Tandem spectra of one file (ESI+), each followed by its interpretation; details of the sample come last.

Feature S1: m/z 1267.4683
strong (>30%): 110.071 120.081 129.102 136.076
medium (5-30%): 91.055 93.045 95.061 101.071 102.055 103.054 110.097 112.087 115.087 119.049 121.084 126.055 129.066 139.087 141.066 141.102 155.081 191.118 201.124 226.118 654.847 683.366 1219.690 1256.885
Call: Fragments with one fitting formula: 141.066 C6H9N2O2+, 139.087 C7H11N2O+, 129.066 C5H9N2O2+, 120.081 C8H10N+, 115.087 C5H11N2O+, 112.087 C5H10N3+, 110.097 C7H12N+, 110.071 C5H8N3+, 103.054 C8H7+, 102.055 C4H8NO2+, 101.071 C4H9N2O+, 95.061 C5H7N2+, 93.045 C5H5N2+, 91.055 C7H7+. Possible markers: 120.081 (phenylalanine immonium), 110.071 (histidine immonium), 91.055 (benzyl or tropylium). No formula scored well. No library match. Retention time: 366 s.

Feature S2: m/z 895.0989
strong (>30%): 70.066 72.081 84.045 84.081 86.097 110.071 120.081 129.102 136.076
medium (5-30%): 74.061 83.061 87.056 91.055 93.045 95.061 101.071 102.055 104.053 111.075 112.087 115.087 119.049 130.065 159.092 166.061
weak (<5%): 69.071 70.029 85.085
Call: Fragments with one fitting formula: 159.092 C10H11N2+, 130.065 C9H8N+, 120.081 C8H10N+, 115.087 C5H11N2O+, 112.087 C5H10N3+, 110.071 C5H8N3+, 102.055 C4H8NO2+, 101.071 C4H9N2O+, 95.061 C5H7N2+, 93.045 C5H5N2+, 91.055 C7H7+, 87.056 C3H7N2O+, 86.097 C5H12N+, 84.081 C5H10N+, 84.045 C4H6NO+, 83.061 C4H7N2+, 74.061 C3H8NO+, 72.081 C4H10N+, 70.066 C4H8N+. Possible markers: 120.081 (phenylalanine immonium), 110.071 (histidine immonium), 86.097 (leucine or isoleucine immonium). No formula scored well. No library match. Retention time: 359 s.

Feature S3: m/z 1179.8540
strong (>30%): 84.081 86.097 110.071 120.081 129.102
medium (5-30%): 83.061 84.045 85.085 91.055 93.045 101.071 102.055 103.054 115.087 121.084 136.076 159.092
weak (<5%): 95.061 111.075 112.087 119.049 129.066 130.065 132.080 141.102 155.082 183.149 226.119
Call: Fragments with one fitting formula: 159.092 C10H11N2+, 120.081 C8H10N+, 115.087 C5H11N2O+, 110.071 C5H8N3+, 103.054 C8H7+, 102.055 C4H8NO2+, 101.071 C4H9N2O+, 93.045 C5H5N2+, 91.055 C7H7+, 86.097 C5H12N+, 84.081 C5H10N+, 84.045 C4H6NO+, 83.061 C4H7N2+. Possible markers: 120.081 (phenylalanine immonium), 110.071 (histidine immonium), 86.097 (leucine or isoleucine immonium). No formula scored well. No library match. Retention time: 358 s.

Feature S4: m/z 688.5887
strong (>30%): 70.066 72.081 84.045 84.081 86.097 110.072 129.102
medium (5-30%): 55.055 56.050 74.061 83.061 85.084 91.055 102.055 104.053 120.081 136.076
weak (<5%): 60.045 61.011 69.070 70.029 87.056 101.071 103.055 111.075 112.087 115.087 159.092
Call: Fragments with one fitting formula: 136.076 C8H10NO+, 120.081 C8H10N+, 110.072 C5H8N3+, 102.055 C4H8NO2+, 91.055 C7H7+, 86.097 C5H12N+, 84.081 C5H10N+, 84.045 C4H6NO+, 83.061 C4H7N2+, 74.061 C3H8NO+, 72.081 C4H10N+, 70.066 C4H8N+, 56.050 C3H6N+, 55.055 C4H7+. Possible markers: 120.081 (phenylalanine immonium), 110.072 (histidine immonium), 86.097 (leucine or isoleucine immonium). Tentative formulas, best first: C42H79N3O2P+ (score 0.09, explains 95%). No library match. Retention time: 368 s.

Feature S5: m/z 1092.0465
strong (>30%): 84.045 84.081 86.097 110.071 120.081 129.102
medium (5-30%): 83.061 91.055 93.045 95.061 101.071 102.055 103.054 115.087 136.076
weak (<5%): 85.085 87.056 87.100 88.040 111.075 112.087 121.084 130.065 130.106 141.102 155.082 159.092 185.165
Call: Fragments with one fitting formula: 120.081 C8H10N+, 115.087 C5H11N2O+, 110.071 C5H8N3+, 103.054 C8H7+, 102.055 C4H8NO2+, 101.071 C4H9N2O+, 95.061 C5H7N2+, 93.045 C5H5N2+, 91.055 C7H7+, 86.097 C5H12N+, 84.081 C5H10N+, 84.045 C4H6NO+, 83.061 C4H7N2+. Possible markers: 120.081 (phenylalanine immonium), 110.071 (histidine immonium), 86.097 (leucine or isoleucine immonium). No formula scored well. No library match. Retention time: 362 s.

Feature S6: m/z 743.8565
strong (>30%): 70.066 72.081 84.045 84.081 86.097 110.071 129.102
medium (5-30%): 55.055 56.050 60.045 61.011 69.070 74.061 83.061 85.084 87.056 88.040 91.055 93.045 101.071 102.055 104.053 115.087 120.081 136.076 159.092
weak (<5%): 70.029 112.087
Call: Fragments with one fitting formula: 159.092 C10H11N2+, 120.081 C8H10N+, 115.087 C5H11N2O+, 110.071 C5H8N3+, 102.055 C4H8NO2+, 101.071 C4H9N2O+, 93.045 C5H5N2+, 91.055 C7H7+, 88.040 C3H6NO2+, 87.056 C3H7N2O+, 86.097 C5H12N+, 84.081 C5H10N+, 84.045 C4H6NO+, 83.061 C4H7N2+, 74.061 C3H8NO+, 72.081 C4H10N+, 70.066 C4H8N+, 69.070 C5H9+, 60.045 C2H6NO+, 56.050 C3H6N+, 55.055 C4H7+. Possible markers: 120.081 (phenylalanine immonium), 110.071 (histidine immonium), 86.097 (leucine or isoleucine immonium). No formula scored well. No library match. Retention time: 362 s.

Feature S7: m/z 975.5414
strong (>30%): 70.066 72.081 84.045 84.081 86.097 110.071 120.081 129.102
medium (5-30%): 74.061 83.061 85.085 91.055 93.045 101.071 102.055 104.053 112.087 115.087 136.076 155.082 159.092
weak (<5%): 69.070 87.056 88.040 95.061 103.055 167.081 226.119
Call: Fragments with one fitting formula: 159.092 C10H11N2+, 120.081 C8H10N+, 115.087 C5H11N2O+, 112.087 C5H10N3+, 110.071 C5H8N3+, 102.055 C4H8NO2+, 101.071 C4H9N2O+, 93.045 C5H5N2+, 91.055 C7H7+, 86.097 C5H12N+, 84.081 C5H10N+, 84.045 C4H6NO+, 83.061 C4H7N2+, 74.061 C3H8NO+, 72.081 C4H10N+, 70.066 C4H8N+. Possible markers: 120.081 (phenylalanine immonium), 110.071 (histidine immonium), 86.097 (leucine or isoleucine immonium). No formula scored well. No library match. Retention time: 364 s.

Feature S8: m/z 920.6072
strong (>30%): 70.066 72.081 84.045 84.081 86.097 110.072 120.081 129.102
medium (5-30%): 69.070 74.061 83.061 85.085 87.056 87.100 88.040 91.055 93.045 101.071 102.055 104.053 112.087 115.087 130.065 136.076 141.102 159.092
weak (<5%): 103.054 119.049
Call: Fragments with one fitting formula: 159.092 C10H11N2+, 136.076 C8H10NO+, 130.065 C9H8N+, 120.081 C8H10N+, 115.087 C5H11N2O+, 112.087 C5H10N3+, 110.072 C5H8N3+, 102.055 C4H8NO2+, 101.071 C4H9N2O+, 93.045 C5H5N2+, 91.055 C7H7+, 88.040 C3H6NO2+, 87.056 C3H7N2O+, 86.097 C5H12N+, 84.081 C5H10N+, 84.045 C4H6NO+, 83.061 C4H7N2+, 74.061 C3H8NO+, 72.081 C4H10N+, 70.066 C4H8N+, 69.070 C5H9+. Possible markers: 136.076 (tyrosine immonium), 120.081 (phenylalanine immonium), 110.072 (histidine immonium). No formula scored well. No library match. Retention time: 359 s.

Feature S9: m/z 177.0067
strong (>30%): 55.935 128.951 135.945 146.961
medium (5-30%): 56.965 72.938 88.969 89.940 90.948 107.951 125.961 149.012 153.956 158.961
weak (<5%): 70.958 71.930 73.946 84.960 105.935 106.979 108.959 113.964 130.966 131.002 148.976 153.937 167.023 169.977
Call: Reads as inorganic or metal-containing ion. Retention time: 405 s.

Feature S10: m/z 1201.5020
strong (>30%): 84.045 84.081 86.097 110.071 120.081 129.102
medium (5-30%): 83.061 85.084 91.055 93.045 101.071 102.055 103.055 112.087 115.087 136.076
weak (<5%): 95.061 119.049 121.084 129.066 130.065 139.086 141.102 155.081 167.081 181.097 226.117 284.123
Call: Fragments with one fitting formula: 120.081 C8H10N+, 115.087 C5H11N2O+, 112.087 C5H10N3+, 110.071 C5H8N3+, 103.055 C8H7+, 102.055 C4H8NO2+, 101.071 C4H9N2O+, 93.045 C5H5N2+, 91.055 C7H7+, 86.097 C5H12N+, 84.081 C5H10N+, 84.045 C4H6NO+, 83.061 C4H7N2+. Possible markers: 120.081 (phenylalanine immonium), 110.071 (histidine immonium), 86.097 (leucine or isoleucine immonium). No formula scored well. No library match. Retention time: 360 s.

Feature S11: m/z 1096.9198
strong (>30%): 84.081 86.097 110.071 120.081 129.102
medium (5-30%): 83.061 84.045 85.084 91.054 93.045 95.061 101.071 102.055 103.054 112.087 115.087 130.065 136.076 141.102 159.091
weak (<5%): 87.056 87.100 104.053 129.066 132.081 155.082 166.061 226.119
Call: Fragments with one fitting formula: 136.076 C8H10NO+, 130.065 C9H8N+, 120.081 C8H10N+, 115.087 C5H11N2O+, 112.087 C5H10N3+, 110.071 C5H8N3+, 103.054 C8H7+, 102.055 C4H8NO2+, 101.071 C4H9N2O+, 95.061 C5H7N2+, 93.045 C5H5N2+, 91.054 C7H7+, 86.097 C5H12N+, 84.081 C5H10N+, 84.045 C4H6NO+, 83.061 C4H7N2+. Possible markers: 136.076 (tyrosine immonium), 120.081 (phenylalanine immonium), 110.071 (histidine immonium). No formula scored well. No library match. Retention time: 357 s.

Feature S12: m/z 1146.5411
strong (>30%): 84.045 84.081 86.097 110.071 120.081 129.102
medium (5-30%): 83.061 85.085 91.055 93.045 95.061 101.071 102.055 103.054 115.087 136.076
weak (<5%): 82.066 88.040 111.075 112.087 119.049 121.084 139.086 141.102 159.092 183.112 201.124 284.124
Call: Fragments with one fitting formula: 120.081 C8H10N+, 115.087 C5H11N2O+, 110.071 C5H8N3+, 103.054 C8H7+, 102.055 C4H8NO2+, 101.071 C4H9N2O+, 95.061 C5H7N2+, 93.045 C5H5N2+, 91.055 C7H7+, 86.097 C5H12N+, 84.081 C5H10N+, 84.045 C4H6NO+, 83.061 C4H7N2+. Possible markers: 120.081 (phenylalanine immonium), 110.071 (histidine immonium), 86.097 (leucine or isoleucine immonium). No formula scored well. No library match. Retention time: 362 s.

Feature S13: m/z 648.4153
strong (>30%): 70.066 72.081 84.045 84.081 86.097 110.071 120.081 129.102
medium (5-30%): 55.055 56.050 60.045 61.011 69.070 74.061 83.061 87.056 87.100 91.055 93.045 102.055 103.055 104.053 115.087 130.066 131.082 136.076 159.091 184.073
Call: Fragments with one fitting formula: 159.091 C10H11N2+, 136.076 C8H10NO+, 131.082 C5H11N2O2+, 130.066 C9H8N+, 120.081 C8H10N+, 115.087 C5H11N2O+, 110.071 C5H8N3+, 103.055 C8H7+, 102.055 C4H8NO2+, 93.045 C5H5N2+, 91.055 C7H7+, 87.056 C3H7N2O+, 86.097 C5H12N+, 84.081 C5H10N+, 84.045 C4H6NO+, 83.061 C4H7N2+, 74.061 C3H8NO+, 72.081 C4H10N+, 70.066 C4H8N+, 69.070 C5H9+, 60.045 C2H6NO+, 56.050 C3H6N+, 55.055 C4H7+. Possible markers: 136.076 (tyrosine immonium), 120.081 (phenylalanine immonium), 110.071 (histidine immonium). No formula scored well. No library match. Retention time: 355 s.

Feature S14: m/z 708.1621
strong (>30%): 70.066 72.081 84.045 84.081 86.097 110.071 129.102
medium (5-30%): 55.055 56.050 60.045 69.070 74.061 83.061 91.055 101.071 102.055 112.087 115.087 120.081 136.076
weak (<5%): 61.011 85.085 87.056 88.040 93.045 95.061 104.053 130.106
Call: Fragments with one fitting formula: 120.081 C8H10N+, 115.087 C5H11N2O+, 112.087 C5H10N3+, 110.071 C5H8N3+, 102.055 C4H8NO2+, 101.071 C4H9N2O+, 91.055 C7H7+, 86.097 C5H12N+, 84.081 C5H10N+, 84.045 C4H6NO+, 83.061 C4H7N2+, 74.061 C3H8NO+, 72.081 C4H10N+, 70.066 C4H8N+, 69.070 C5H9+, 60.045 C2H6NO+, 56.050 C3H6N+, 55.055 C4H7+. Possible markers: 120.081 (phenylalanine immonium), 110.071 (histidine immonium), 86.097 (leucine or isoleucine immonium). No formula scored well. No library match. Retention time: 365 s.

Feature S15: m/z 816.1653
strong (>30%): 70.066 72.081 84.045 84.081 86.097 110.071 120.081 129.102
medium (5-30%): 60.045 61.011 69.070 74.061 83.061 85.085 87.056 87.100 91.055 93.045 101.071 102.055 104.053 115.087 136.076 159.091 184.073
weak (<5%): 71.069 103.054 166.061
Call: Fragments with one fitting formula: 159.091 C10H11N2+, 120.081 C8H10N+, 115.087 C5H11N2O+, 110.071 C5H8N3+, 102.055 C4H8NO2+, 101.071 C4H9N2O+, 93.045 C5H5N2+, 91.055 C7H7+, 87.056 C3H7N2O+, 86.097 C5H12N+, 84.081 C5H10N+, 84.045 C4H6NO+, 83.061 C4H7N2+, 74.061 C3H8NO+, 72.081 C4H10N+, 70.066 C4H8N+, 69.070 C5H9+, 60.045 C2H6NO+. Possible markers: 120.081 (phenylalanine immonium), 110.071 (histidine immonium), 84.081 (lysine or pipecolate immonium). No formula scored well. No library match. Retention time: 360 s.

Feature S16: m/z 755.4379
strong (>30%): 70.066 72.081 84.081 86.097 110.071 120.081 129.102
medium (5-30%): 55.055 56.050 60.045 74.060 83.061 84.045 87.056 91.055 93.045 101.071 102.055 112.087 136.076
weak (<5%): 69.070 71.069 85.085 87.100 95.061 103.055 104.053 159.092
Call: Fragments with one fitting formula: 120.081 C8H10N+, 112.087 C5H10N3+, 110.071 C5H8N3+, 102.055 C4H8NO2+, 101.071 C4H9N2O+, 93.045 C5H5N2+, 91.055 C7H7+, 87.056 C3H7N2O+, 86.097 C5H12N+, 84.081 C5H10N+, 84.045 C4H6NO+, 83.061 C4H7N2+, 74.060 C3H8NO+, 72.081 C4H10N+, 70.066 C4H8N+, 60.045 C2H6NO+, 56.050 C3H6N+, 55.055 C4H7+. Possible markers: 120.081 (phenylalanine immonium), 110.071 (histidine immonium), 86.097 (leucine or isoleucine immonium). No formula scored well. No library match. Retention time: 367 s.

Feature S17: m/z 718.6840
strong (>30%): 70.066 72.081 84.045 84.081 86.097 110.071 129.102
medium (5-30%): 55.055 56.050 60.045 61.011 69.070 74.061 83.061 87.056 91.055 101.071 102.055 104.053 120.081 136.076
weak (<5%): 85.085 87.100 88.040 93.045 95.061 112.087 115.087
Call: Tentative formulas, best first: C50H88NO+ (score 0.76, explains 70%). Assuming C50H88NO+: fragment formulas: 91.055 C7H7+, 69.070 C5H9+, 55.055 C4H7+. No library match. Retention time: 363 s.

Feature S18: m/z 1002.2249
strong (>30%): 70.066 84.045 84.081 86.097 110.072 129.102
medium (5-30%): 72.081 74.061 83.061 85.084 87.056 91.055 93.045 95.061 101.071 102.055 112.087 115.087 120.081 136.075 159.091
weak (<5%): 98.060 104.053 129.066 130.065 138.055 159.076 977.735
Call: Fragments with one fitting formula: 120.081 C8H10N+, 115.087 C5H11N2O+, 112.087 C5H10N3+, 110.072 C5H8N3+, 102.055 C4H8NO2+, 101.071 C4H9N2O+, 95.061 C5H7N2+, 93.045 C5H5N2+, 91.055 C7H7+, 87.056 C3H7N2O+, 86.097 C5H12N+, 84.081 C5H10N+, 84.045 C4H6NO+, 83.061 C4H7N2+, 74.061 C3H8NO+, 72.081 C4H10N+, 70.066 C4H8N+. Possible markers: 120.081 (phenylalanine immonium), 110.072 (histidine immonium), 86.097 (leucine or isoleucine immonium). No formula scored well. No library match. Retention time: 369 s.

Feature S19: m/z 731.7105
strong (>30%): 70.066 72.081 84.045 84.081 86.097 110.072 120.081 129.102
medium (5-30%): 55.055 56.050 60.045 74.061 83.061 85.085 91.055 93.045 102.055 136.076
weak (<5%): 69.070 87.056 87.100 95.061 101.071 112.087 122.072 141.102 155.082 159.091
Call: Fragments with one fitting formula: 120.081 C8H10N+, 110.072 C5H8N3+, 102.055 C4H8NO2+, 93.045 C5H5N2+, 91.055 C7H7+, 86.097 C5H12N+, 84.081 C5H10N+, 84.045 C4H6NO+, 83.061 C4H7N2+, 74.061 C3H8NO+, 72.081 C4H10N+, 70.066 C4H8N+, 60.045 C2H6NO+, 56.050 C3H6N+, 55.055 C4H7+. Possible markers: 120.081 (phenylalanine immonium), 110.072 (histidine immonium), 86.097 (leucine or isoleucine immonium). Tentative formulas, best first: C46H91N4O2+ (score 0.10, explains 97%). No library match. Retention time: 369 s.

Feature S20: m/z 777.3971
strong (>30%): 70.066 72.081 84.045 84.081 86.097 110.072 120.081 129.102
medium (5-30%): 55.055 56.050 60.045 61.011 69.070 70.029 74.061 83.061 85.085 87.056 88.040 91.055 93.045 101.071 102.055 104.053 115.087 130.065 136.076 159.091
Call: Fragments with one fitting formula: 130.065 C9H8N+, 120.081 C8H10N+, 115.087 C5H11N2O+, 110.072 C5H8N3+, 102.055 C4H8NO2+, 101.071 C4H9N2O+, 93.045 C5H5N2+, 91.055 C7H7+, 88.040 C3H6NO2+, 87.056 C3H7N2O+, 86.097 C5H12N+, 84.081 C5H10N+, 84.045 C4H6NO+, 83.061 C4H7N2+, 74.061 C3H8NO+, 72.081 C4H10N+, 70.066 C4H8N+, 70.029 C3H4NO+, 69.070 C5H9+, 60.045 C2H6NO+, 56.050 C3H6N+, 55.055 C4H7+. Possible markers: 120.081 (phenylalanine immonium), 110.072 (histidine immonium), 86.097 (leucine or isoleucine immonium). No formula scored well. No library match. Retention time: 358 s.

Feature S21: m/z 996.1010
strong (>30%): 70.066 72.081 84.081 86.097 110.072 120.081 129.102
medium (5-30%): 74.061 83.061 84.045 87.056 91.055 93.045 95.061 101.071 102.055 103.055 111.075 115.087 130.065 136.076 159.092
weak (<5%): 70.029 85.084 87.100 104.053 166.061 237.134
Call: Fragments with one fitting formula: 159.092 C10H11N2+, 136.076 C8H10NO+, 130.065 C9H8N+, 120.081 C8H10N+, 115.087 C5H11N2O+, 110.072 C5H8N3+, 103.055 C8H7+, 102.055 C4H8NO2+, 101.071 C4H9N2O+, 95.061 C5H7N2+, 93.045 C5H5N2+, 91.055 C7H7+, 87.056 C3H7N2O+, 86.097 C5H12N+, 84.081 C5H10N+, 84.045 C4H6NO+, 83.061 C4H7N2+, 74.061 C3H8NO+, 72.081 C4H10N+, 70.066 C4H8N+. Possible markers: 136.076 (tyrosine immonium), 120.081 (phenylalanine immonium), 110.072 (histidine immonium). No formula scored well. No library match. Retention time: 358 s.

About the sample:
Species: Golden Syrian hamster
Instrument: Q Exactive Plus
Study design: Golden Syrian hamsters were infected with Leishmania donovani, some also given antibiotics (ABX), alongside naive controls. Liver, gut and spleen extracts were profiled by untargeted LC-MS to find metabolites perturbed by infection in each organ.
Sample: health: infected with Leishmania donovani; method: C8 column, positive mode, Q Exactive Plus; material: spleen; treatment: antibiotics
Data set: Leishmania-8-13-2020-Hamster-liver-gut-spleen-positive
